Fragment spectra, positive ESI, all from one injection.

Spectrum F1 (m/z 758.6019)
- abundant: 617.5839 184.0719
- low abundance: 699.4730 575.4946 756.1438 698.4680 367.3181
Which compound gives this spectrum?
Tentative composition C43H85NO7P+. Likely class: Glycerophospholipids. RT = 479 s.
Assigned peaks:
  184.0719 C9H12O4+•
  617.5839 C41H77O3+

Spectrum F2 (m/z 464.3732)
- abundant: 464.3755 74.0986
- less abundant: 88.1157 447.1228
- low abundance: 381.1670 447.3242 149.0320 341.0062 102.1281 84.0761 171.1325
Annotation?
Tentative composition C28H50NO4+. A better scan would help confirm this. RT = 485 s

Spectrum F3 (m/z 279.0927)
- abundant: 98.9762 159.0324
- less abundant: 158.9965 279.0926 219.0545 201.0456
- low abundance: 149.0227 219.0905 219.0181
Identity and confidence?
Ion formula C18H16OP+; adduct and structure open. Much of the strong signal is not assigned to this ion. RT = 1090 s

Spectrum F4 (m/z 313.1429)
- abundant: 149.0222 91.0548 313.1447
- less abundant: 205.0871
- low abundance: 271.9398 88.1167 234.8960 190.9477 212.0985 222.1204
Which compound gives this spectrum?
Tentative composition C19H21O4+. This spectrum alone may not be enough to confirm it. RT = 1090 s.
Assigned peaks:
  91.0548 C7H7+
  205.0871 C12H13O3+
  313.1447 C19H21O4+ (precursor)
Candidates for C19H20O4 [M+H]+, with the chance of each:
  Benzyl butyl phthalate, CCCCOC(=O)c1ccccc1C(=O)OCc1ccccc1, p=0.48
  not listed, p=0.52

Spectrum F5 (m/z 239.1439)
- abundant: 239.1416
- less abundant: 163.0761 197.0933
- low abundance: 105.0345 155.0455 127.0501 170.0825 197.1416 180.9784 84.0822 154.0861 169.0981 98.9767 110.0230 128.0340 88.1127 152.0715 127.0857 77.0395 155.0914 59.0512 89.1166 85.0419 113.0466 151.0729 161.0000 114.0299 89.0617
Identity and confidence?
Fragments with one fitting formula: 88.1127 C5H14N+, 77.0395 C6H5+. Formula: undetermined. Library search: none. RT = 1096 s

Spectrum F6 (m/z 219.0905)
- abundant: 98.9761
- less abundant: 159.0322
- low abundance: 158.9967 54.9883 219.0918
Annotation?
Likely metal adduct ion. RT = 1098 s

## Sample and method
Source: Mus musculus
Run details: health: control; material: retina; enos background: +/+; genotype: db/m
Data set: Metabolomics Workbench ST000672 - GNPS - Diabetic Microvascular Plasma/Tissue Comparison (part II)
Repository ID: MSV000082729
